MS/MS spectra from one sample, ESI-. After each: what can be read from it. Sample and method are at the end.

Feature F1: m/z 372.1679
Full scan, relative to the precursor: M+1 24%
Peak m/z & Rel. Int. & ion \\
80.044 & 42 &  \\
109.021 & 44 &  \\
137.856 & 49 &  \\
164.071 & 100 & C9H10NO2- \\
207.089 & 70 &  \\
261.219 & 43 &  \\
What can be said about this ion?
Best ion formula, uncertain: C15H28ClN3NaO4-. Another ion of the same compound would help confirm this. Estimated probability 0.74. Eluted at 2.3 min. Energy setting: 57.

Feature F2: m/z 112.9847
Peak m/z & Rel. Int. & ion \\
59.783 & 3 &  \\
68.995 & 100 & CF3- \\
112.984 & 4 & precursor \\
Identity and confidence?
[M-H]- of C2HF3O2, probably Trifluoroacetic acid, O=C(O)C(F)(F)F. Likely class: Carboxylic acids and derivatives. A better scan would help confirm this. Estimated probability 0.78. Eluted at 2.2 min. Energy setting: 57.
Structure candidates for C2HF3O2 [M-H]-, most likely first: 0.78 Trifluoroacetic acid, O=C(O)C(F)(F)F | 0.22 not listed

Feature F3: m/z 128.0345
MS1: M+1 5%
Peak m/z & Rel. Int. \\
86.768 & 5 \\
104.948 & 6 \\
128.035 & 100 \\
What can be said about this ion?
Composition C5H6NO3-; not identified further. Possibly formed in the source. Eluted at 2.3 min. Energy setting: 57.

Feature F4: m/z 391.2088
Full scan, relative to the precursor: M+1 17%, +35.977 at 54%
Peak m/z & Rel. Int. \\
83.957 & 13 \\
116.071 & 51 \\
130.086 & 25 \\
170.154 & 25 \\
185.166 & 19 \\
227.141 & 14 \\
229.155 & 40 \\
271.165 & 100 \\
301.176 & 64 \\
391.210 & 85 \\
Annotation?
Tentative formulas, best first: C17H31N2O8- (score 0.61, explains 93%). If right, neutral C17H32N2O8, [M-H]-. If C17H31N2O8-: fragment formulas: 301.176 C14H25N2O5-, 271.165 C13H23N2O4-, 229.155 C11H21N2O3-, 227.141 C16H19O-, 185.166 C10H21N2O-, 170.154 C10H20NO-, 130.086 C6H12NO2-, 116.071 C5H10NO2-. Precursor loses C6H10O5 to 229.155. Eluted at 2.2 min. Energy setting: 57.

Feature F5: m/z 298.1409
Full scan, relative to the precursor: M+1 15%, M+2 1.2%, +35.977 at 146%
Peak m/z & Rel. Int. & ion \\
58.029 & 2 & C2H4NO- \\
70.029 & 4 & C3H4NO- \\
74.024 & 11 & C2H4NO2- \\
82.029 & 8 & C4H4NO- \\
84.045 & 2 & C4H6NO- \\
85.040 & 2 & C3H5N2O- \\
112.040 & 3 & C5H6NO2- \\
116.071 & 12 & C5H10NO2- \\
124.039 & 3 & C6H6NO2- \\
127.050 & 5 & C5H7N2O2- \\
130.087 & 9 & C6H12NO2- \\
141.066 & 9 & C6H9N2O2- \\
143.118 & 9 & C7H15N2O- \\
153.103 & 2 & C8H13N2O- \\
167.046 & 7 & C7H7N2O3- \\
169.098 & 2 & C8H13N2O2- \\
180.102 & 3 & C10H14NO2- \\
181.061 & 5 & C8H9N2O3- \\
197.129 & 3 & C10H17N2O2- \\
223.108 & 10 & C11H15N2O3- \\
254.151 & 14 & C12H20N3O3- \\
298.141 & 100 & precursor \\
What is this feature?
Likely formula C13H21N3O5 ([M-H]-, ion C13H20N3O5-). Estimated probability 0.89. Eluted at 2.2 min. Energy setting: 57.

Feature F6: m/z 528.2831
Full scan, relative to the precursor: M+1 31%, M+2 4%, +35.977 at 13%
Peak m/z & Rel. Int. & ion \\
121.014 & 9 &  \\
140.897 & 9 &  \\
160.084 & 9 &  \\
227.140 & 23 & C11H19N2O3- \\
259.794 & 10 &  \\
345.868 & 10 &  \\
528.284 & 100 & precursor \\
Identity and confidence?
Tentatively CCC(C)C(NC(=O)C1CCCN1C(=O)C(Cc1ccccc1)NC(=O)C1CCCN1C(=O)CN)C(=O)O or a related isomer (C27H39N5O6, [M-H]-). Likely class: Polypeptides. A better scan would help confirm this. Estimated probability 0.52. Eluted at 2.2 min. Energy setting: 57.
Structure candidates for C27H39N5O6 [M-H]-, most likely first: 0.15 CC(C)CC(NC(=O)C1CCCN1C(=O)C(Cc1ccccc1)NC(=O)C1CCCN1C(=O)CN)C(=O)O | 0.08 CCC(C)C(NC(=O)C1CCCN1C(=O)C(Cc1ccccc1)NC(=O)C1CCCN1C(=O)CN)C(=O)O | 0.77 not listed

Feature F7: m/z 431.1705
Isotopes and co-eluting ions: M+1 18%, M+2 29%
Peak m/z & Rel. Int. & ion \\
79.968 & 22 &  \\
88.115 & 21 &  \\
105.050 & 21 &  \\
369.751 & 26 &  \\
395.193 & 100 & C19H23N8O2- \\
Annotation?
Tentatively CCOC(=O)c1ccc(N=Nc2c(N)nc(N)nc2N2CCN(CCCl)CC2)cc1 (C19H25ClN8O2, [M-H]-). Estimated probability 0.56. Eluted at 2.2 min. Energy setting: 57.
Structure candidates for C19H25ClN8O2 [M-H]-, most likely first: 0.56 CCOC(=O)c1ccc(N=Nc2c(N)nc(N)nc2N2CCN(CCCl)CC2)cc1 | 0.44 not listed

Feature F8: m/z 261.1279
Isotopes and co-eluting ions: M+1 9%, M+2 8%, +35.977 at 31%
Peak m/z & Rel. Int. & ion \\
55.950 & 2 &  \\
80.964 & 7 & HO3S- \\
86.021 & 2 &  \\
148.043 & 6 & C5H10NO2S- \\
155.119 & 9 & C8H15N2O- \\
169.135 & 8 &  \\
197.221 & 2 &  \\
213.124 & 17 & C10H17N2O3- \\
217.138 & 3 & C10H21N2OS- \\
222.843 & 2 &  \\
261.128 & 100 & precursor \\
Annotation?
Tentatively Leu-met, CSCCC(NC(=O)C(N)CC(C)C)C(=O)O or a related isomer (C11H22N2O3S, [M-H]-). Likely class: Carboxylic acids and derivatives. Estimated probability 0.54. Eluted at 2.2 min. Energy setting: 57.
Structure candidates for C11H22N2O3S [M-H]-, most likely first: 0.18 H-Ile-Met-OH, CCC(C)C(N)C(=O)NC(CCSC)C(=O)O | 0.18 Leu-met, CSCCC(NC(=O)C(N)CC(C)C)C(=O)O | 0.64 not listed

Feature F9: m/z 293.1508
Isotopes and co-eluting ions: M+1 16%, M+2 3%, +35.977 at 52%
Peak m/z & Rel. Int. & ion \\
85.885 & 2 &  \\
99.008 & 2 & C4H3O3- \\
107.049 & 11 & C7H7O- \\
130.087 & 25 & C6H12NO2- \\
141.103 & 5 & C7H13N2O- \\
143.119 & 2 & C7H15N2O- \\
187.109 & 4 & C8H15N2O3- \\
293.151 & 100 & precursor \\
What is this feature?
Tentatively H-Tyr-Leu-OH, CC(C)CC(NC(=O)C(N)Cc1ccc(O)cc1)C(=O)O or a related isomer (C15H22N2O4, [M-H]-). Likely class: Carboxylic acids and derivatives. Estimated probability 0.54. Eluted at 2.2 min. Energy setting: 57.
Structure candidates for C15H22N2O4 [M-H]-, most likely first: 0.54 H-Tyr-Leu-OH, CC(C)CC(NC(=O)C(N)Cc1ccc(O)cc1)C(=O)O | 0.34 H-Tyr-Ile-OH, CCC(C)C(NC(=O)C(N)Cc1ccc(O)cc1)C(=O)O | 0.12 not listed

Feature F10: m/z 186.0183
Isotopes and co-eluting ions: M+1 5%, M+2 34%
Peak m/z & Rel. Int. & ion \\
64.051 & 3 &  \\
66.009 & 11 &  \\
107.035 & 5 & C4H3N4- \\
126.030 & 4 &  \\
133.015 & 47 &  \\
142.086 & 4 &  \\
150.041 & 100 & C5H4N5O- \\
What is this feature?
[M+Cl]- of C5H5N5O, probably guanine, Nc1nc(O)c2[nH]cnc2n1. Estimated probability 0.86. Eluted at 2.2 min. Energy setting: 57.
Structure candidates for C5H5N5O [M+Cl]-, most likely first: 0.86 guanine, Nc1nc(O)c2[nH]cnc2n1 | 0.14 not listed

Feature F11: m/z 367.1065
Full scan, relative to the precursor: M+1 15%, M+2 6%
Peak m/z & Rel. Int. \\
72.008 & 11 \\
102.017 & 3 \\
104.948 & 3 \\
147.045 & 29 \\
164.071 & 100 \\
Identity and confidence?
Tentative formulas, best first: C15H19N4O5S- (score 0.10, explains 92%). Eluted at 2.3 min. Energy setting: 57.

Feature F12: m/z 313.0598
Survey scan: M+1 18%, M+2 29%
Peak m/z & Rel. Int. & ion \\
70.029 & 11 & C3H4NO- \\
97.890 & 6 &  \\
104.944 & 6 &  \\
119.050 & 10 & C8H7O- \\
127.050 & 13 & C5H7N2O2- \\
162.055 & 31 & C9H8NO2- \\
276.931 & 9 &  \\
277.083 & 100 & C13H13N2O5- \\
Best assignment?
Likely formula C13H14N2O5 ([M+Cl]-, ion C13H14ClN2O5-). Likely class: Carboxylic acids and derivatives. Another ion of the same compound would help confirm this. Estimated probability 0.84. Eluted at 2.2 min. Energy setting: 57.

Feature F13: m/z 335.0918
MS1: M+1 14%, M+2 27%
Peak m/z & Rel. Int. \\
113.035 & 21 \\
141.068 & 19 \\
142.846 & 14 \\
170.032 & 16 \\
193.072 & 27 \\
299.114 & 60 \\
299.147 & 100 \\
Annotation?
Best ion formula, uncertain: C15H16ClN4O3-. Eluted at 2.2 min. Energy setting: 57.

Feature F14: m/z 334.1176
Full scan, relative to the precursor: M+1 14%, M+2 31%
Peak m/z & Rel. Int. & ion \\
70.029 & 3 &  \\
74.024 & 7 & C2H4NO2- \\
82.029 & 7 & C4H4NO- \\
116.071 & 7 & C5H10NO2- \\
127.051 & 5 & C5H7N2O2- \\
130.086 & 7 & C6H12NO2- \\
141.066 & 9 & C6H9N2O2- \\
143.118 & 4 & C7H15N2O- \\
153.103 & 3 &  \\
167.045 & 3 &  \\
195.114 & 2 &  \\
197.129 & 4 &  \\
223.107 & 4 &  \\
254.151 & 6 & C12H20N3O3- \\
298.141 & 100 & C13H20N3O5- \\
315.392 & 2 &  \\
What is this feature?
Likely formula C13H21N3O5 ([M+Cl]-, ion C13H21ClN3O5-). Estimated probability 0.78. Eluted at 2.2 min. Energy setting: 57.
Structure candidates for C13H21N3O5 [M+Cl]-, most likely first: 0.14 CC(C)CC(NC(=O)C1CCC(=O)N1)C(=O)NCC(=O)O (in silico) | 0.05 CCC(C)C(NC(=O)C1CCC(=O)N1)C(=O)NCC(=O)O (in silico) | 0.81 not listed

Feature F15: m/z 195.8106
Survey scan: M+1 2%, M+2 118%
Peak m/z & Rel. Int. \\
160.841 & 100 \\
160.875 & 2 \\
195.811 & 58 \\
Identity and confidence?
Likely inorganic or metal-containing ion. A better scan would help confirm this. Estimated probability 0.78. Eluted at 2.2 min. Energy setting: 57.

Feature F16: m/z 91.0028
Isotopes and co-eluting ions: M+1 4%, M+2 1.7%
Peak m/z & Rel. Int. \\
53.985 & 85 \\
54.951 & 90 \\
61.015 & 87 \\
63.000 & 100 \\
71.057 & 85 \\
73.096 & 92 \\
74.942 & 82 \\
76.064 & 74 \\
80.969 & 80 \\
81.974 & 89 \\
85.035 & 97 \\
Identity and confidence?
Likely inorganic or metal-containing ion. A better scan would help confirm this. Estimated probability 0.54. Eluted at 2.2 min. Energy setting: 57.

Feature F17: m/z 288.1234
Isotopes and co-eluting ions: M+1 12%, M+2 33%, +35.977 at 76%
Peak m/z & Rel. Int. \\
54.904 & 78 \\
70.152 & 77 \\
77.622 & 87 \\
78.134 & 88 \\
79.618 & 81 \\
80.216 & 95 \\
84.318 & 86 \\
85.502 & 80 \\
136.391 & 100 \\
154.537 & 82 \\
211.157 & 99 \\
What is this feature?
Composition C11H19ClN5O2-; not identified further. Another ion of the same compound would help confirm this. Some main peaks are unassigned, so the spectrum may be mixed. Eluted at 2.3 min. Energy setting: 57.

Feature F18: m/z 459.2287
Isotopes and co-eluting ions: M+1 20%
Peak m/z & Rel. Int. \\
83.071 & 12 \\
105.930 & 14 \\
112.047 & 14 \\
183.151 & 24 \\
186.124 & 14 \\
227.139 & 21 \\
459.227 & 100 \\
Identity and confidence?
Composition C20H35N4O6S-; not identified further. A better scan would help confirm this. Eluted at 2.3 min. Energy setting: 57.

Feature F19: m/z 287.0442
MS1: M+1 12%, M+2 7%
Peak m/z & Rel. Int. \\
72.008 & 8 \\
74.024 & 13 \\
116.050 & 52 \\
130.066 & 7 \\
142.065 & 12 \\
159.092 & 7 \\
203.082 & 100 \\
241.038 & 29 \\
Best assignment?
Tentative formulas, best first: C11H12ClN2O5- (score 0.42, explains 87%). Precursor loses CH2O2 to 241.038. Eluted at 2.3 min. Energy setting: 57.

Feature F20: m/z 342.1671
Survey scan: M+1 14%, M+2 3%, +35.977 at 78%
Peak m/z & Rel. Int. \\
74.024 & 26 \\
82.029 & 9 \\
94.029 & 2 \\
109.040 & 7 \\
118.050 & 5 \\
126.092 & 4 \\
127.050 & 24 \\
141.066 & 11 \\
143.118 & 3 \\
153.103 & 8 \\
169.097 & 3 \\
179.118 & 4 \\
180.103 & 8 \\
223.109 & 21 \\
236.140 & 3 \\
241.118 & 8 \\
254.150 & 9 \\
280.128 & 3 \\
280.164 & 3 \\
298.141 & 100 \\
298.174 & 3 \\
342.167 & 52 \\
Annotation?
Likely formula C15H25N3O6 ([M-H]-, ion C15H24N3O6-). Eluted at 2.2 min. Energy setting: 57.

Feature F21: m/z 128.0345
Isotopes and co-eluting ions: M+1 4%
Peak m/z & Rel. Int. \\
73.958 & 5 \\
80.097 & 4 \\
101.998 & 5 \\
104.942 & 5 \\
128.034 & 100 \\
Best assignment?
Best ion formula, uncertain: C5H6NO3-. Eluted at 2.2 min. Energy setting: 57.

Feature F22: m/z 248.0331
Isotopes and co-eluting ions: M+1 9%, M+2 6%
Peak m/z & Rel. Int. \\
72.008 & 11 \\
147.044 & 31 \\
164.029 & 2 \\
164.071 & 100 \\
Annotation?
Tentative formulas, best first: C9H11ClNO5- (score 0.19, explains 87%). Eluted at 2.3 min. Energy setting: 57.

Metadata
Acquired on: Thermo Q Exactive HF hybrid Orbitrap
Study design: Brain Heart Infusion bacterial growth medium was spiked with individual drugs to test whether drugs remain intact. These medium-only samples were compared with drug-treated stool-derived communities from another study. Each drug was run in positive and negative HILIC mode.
Run type: pooled QC
This injection: factor: Pool; sample source: bacterial growth media; chromatography: HILIC; ACQUITY UPLC BEH Amide (150 x 2.1mm,1.7um)
Study: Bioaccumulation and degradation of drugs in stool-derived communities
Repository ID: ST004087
